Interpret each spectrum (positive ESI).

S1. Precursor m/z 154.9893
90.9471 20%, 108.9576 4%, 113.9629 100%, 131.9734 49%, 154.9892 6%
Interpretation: Likely inorganic or metal-containing ion. Confidence 0.80. tR 148 s.

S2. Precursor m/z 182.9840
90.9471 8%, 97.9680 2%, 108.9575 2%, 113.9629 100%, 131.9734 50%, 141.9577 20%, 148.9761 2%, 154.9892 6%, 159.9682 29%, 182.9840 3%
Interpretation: Likely inorganic or metal-containing ion. Confidence 0.80. tR 149 s.

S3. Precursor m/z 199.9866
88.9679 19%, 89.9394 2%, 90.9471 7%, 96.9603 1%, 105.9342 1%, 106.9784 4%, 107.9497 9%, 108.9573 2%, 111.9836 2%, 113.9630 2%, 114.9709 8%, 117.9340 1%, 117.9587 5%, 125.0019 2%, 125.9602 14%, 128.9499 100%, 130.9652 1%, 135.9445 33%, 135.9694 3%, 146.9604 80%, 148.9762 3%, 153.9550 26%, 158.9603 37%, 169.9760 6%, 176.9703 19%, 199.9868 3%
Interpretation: Likely inorganic or metal-containing ion. Confidence 0.80. tR 151 s.

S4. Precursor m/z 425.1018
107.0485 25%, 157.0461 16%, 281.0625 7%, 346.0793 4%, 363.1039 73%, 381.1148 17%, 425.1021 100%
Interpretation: By mass alone: 107.0485 C7H7O+. Formula candidates: C17H22NaO11+ 0.09. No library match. tR 152 s.

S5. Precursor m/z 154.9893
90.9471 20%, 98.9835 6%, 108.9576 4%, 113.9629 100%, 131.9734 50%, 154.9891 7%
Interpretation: Likely inorganic or metal-containing ion. Confidence 0.80. tR 153 s.

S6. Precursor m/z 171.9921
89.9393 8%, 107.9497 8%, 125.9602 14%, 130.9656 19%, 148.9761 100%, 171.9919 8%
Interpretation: Likely inorganic or metal-containing ion. Confidence 0.80. tR 154 s.

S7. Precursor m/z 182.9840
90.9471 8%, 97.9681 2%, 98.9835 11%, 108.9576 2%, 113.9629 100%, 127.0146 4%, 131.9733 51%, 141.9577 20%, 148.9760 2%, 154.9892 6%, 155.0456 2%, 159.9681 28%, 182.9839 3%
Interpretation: Likely inorganic or metal-containing ion. Confidence 0.80. tR 155 s.

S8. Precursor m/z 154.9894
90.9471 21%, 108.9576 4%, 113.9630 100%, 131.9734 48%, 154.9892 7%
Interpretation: Likely inorganic or metal-containing ion. Confidence 0.80. tR 158 s.

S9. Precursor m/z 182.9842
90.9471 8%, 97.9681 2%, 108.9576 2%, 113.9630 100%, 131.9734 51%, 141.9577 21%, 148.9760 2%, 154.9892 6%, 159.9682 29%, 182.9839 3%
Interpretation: Likely inorganic or metal-containing ion. Confidence 0.80. tR 160 s.

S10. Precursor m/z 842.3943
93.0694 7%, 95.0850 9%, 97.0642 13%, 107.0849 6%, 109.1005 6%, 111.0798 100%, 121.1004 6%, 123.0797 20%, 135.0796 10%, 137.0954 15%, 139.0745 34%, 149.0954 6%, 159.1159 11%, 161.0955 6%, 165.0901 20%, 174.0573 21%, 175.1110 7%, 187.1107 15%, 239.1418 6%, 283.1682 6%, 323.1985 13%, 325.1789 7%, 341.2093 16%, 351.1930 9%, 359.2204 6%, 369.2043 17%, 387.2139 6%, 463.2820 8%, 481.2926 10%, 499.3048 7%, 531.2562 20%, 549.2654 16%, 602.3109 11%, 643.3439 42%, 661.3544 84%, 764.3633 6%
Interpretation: By mass alone: 165.0901 C10H13O2+, 159.1159 C12H15+, 149.0954 C10H13O+, 139.0745 C8H11O2+, 137.0954 C9H13O+, 135.0796 C9H11O+, 123.0797 C8H11O+, 121.1004 C9H13+, 111.0798 C7H11O+, 109.1005 C8H13+, 107.0849 C8H11+, 97.0642 C6H9O+, 95.0850 C7H11+, 93.0694 C7H9+. No confident formula. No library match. tR 162 s.

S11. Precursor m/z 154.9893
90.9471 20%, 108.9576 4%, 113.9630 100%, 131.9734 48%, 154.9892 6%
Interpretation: Likely inorganic or metal-containing ion. Confidence 0.80. tR 163 s.

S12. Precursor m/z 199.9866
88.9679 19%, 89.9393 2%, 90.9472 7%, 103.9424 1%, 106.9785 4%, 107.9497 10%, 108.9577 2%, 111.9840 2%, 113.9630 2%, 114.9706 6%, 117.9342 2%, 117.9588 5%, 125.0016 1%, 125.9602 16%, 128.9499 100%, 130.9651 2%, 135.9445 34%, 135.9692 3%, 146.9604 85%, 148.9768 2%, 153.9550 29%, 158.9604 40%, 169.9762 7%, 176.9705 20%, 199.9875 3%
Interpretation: Likely inorganic or metal-containing ion. Confidence 0.80. tR 164 s.

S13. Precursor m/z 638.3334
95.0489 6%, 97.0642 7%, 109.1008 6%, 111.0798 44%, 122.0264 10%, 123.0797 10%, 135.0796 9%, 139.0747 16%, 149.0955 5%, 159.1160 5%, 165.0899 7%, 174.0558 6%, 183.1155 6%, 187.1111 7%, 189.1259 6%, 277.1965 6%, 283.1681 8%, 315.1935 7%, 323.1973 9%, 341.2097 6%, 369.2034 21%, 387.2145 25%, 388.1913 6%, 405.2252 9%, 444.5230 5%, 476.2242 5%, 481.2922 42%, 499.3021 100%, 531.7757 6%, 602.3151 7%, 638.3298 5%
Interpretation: Likely formula C33H51NO9S ([M+H]+, ion C33H52NO9S+). Confidence 0.75. tR 165 s.
Fragment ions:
- 95.0489: C6H7O+
- 97.0642: C6H9O+
- 109.1008: C8H13+
- 111.0798: C7H11O+
- 122.0264: C3H8NO2S+
- 123.0797: C8H11O+
- 135.0796: C9H11O+
- 139.0747: C8H11O2+
- 149.0955: C10H13O+
- 159.1160: C12H15+
- 165.0899: C10H13O2+
- 183.1155: C14H15+
- 187.1111: C13H15O+
- 189.1259: C13H17O+
- 277.1965: C18H29S+
- 283.1681: C19H23O2+
- 315.1935: C20H27O3+
- 341.2097: C22H29O3+
- 369.2034: C23H29O4+
- 387.2145: C23H31O5+
- 388.1913: C22H30NO3S+
- 405.2252: C23H33O6+
- 476.2242: C25H34NO8+ (loss of C8H18OS)
- 481.2922: C30H41O5+ (loss of C3H11NO4S)
- 499.3021: C30H43O6+ (loss of C3H9NO3S)
- 638.3298: C33H52NO9S+ precursor
Chance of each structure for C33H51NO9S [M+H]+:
- CC1(C)C(=O)C(O)CC2C1=CCC1C2(C)C(=O)CC2(C)C(C(C)(O)C(=O)CC(SCC(N)C(=O)O)C(C)(C)O)C(O)CC12C (in silico), p=0.14
- other, p=0.86

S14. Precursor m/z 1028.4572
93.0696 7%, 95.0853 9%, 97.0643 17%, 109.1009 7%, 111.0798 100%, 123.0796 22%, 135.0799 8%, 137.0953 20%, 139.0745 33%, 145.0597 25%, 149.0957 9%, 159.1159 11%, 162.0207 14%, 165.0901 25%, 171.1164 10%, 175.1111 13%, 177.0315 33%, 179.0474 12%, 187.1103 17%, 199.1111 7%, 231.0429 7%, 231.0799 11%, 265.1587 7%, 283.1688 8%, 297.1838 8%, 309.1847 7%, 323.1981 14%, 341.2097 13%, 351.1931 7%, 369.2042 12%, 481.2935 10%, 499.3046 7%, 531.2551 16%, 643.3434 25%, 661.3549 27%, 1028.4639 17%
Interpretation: By mass alone: 165.0901 C10H13O2+, 159.1159 C12H15+, 149.0957 C10H13O+, 145.0597 C5H9N2O3+, 137.0953 C9H13O+, 135.0799 C9H11O+, 123.0796 C8H11O+, 111.0798 C7H11O+, 109.1009 C8H13+, 97.0643 C6H9O+, 95.0853 C7H11+, 93.0696 C7H9+. No confident formula. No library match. tR 165 s.

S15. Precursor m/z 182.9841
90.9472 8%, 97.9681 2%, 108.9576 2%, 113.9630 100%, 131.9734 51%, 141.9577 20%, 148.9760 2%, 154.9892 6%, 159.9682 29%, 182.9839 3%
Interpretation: Likely inorganic or metal-containing ion. Confidence 0.80. tR 165 s.

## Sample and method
Species: Cucumis melo
Instrument: Q Exactive
Treatment: TasA
Material: seed radicle
Data set: Bacterized roots 3 (missing samples)
